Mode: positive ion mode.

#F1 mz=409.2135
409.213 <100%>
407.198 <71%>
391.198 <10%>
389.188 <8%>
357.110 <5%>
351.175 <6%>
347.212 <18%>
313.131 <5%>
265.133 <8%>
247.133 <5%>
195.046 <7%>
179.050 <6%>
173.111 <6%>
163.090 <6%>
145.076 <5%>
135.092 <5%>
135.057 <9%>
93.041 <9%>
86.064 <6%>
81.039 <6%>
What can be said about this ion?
Ion formula probably C24H29N2O4+. A better scan would help confirm this. Retention 193 s.

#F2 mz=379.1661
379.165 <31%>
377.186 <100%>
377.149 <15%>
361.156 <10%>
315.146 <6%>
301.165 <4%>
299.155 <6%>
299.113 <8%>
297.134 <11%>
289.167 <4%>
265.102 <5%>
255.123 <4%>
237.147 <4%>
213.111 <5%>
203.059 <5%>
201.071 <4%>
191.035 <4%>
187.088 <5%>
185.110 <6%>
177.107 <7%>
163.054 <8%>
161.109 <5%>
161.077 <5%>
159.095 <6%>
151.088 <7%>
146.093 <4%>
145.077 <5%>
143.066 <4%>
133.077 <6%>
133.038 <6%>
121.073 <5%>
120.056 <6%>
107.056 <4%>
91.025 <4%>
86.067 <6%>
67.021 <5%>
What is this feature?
By mass alone: 133.077 C8H9N2+, 120.056 C6H6N3+. Retention 196 s.

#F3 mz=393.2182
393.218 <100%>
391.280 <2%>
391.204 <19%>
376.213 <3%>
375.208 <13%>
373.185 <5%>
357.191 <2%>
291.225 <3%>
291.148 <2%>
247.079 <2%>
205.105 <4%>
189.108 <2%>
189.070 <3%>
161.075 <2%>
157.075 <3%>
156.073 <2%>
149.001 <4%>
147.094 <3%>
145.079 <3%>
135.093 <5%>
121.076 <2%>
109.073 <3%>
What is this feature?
Likely formula C24H28N2O3 ([M+H]+, ion C24H29N2O3+). Retention 218 s.

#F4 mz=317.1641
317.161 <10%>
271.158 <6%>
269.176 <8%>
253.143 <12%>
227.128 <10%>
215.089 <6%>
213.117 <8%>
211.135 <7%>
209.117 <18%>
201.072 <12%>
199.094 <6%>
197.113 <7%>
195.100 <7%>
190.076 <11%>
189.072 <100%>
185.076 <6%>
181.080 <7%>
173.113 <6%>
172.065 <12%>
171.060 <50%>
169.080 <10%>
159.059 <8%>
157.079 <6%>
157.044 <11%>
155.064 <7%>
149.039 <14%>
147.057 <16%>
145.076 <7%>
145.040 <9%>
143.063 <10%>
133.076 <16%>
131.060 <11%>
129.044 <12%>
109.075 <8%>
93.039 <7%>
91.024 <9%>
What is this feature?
By mass alone: 145.076 C9H9N2+, 133.076 C8H9N2+, 129.044 C8H5N2+. Retention 233 s.

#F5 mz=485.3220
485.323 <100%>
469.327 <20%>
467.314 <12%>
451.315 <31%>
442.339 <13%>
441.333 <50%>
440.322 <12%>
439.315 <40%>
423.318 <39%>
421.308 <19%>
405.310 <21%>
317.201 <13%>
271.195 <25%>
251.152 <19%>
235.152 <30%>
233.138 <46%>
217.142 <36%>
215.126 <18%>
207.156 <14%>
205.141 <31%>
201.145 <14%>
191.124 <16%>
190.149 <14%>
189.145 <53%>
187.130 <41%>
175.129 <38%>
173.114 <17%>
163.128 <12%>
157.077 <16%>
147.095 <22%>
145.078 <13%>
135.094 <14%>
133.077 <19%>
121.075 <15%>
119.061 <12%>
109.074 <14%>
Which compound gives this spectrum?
Losses from the precursor: CH2O2 to 439.315. By mass alone: 119.061 C7H7N2+. Retention 274 s.

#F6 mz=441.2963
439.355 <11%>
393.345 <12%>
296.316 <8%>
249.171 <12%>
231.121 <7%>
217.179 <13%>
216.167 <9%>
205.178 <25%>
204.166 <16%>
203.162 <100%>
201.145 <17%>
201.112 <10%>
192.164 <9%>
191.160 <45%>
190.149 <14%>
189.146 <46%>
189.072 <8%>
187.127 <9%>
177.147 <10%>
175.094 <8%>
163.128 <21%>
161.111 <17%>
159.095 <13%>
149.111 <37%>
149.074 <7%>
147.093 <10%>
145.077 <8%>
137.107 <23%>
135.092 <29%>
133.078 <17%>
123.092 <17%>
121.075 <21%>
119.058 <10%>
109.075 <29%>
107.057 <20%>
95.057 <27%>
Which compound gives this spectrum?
By mass alone: 137.107 C8H13N2+, 123.092 C7H11N2+. Retention 351 s.

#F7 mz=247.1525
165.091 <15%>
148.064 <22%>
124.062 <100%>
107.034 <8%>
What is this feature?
By mass alone: 107.034 C3H7O4+. Retention 465 s.

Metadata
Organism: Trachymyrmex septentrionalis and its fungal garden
Acquired on: impact HD
Study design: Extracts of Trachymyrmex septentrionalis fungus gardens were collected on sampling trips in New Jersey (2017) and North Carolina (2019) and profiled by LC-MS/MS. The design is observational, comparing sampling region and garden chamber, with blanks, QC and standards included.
Extract: dichloromethane:methanol 2:1
Material: fungus garden
Latitude and longitude as deposited: 39.78 N, 74.63 W
Data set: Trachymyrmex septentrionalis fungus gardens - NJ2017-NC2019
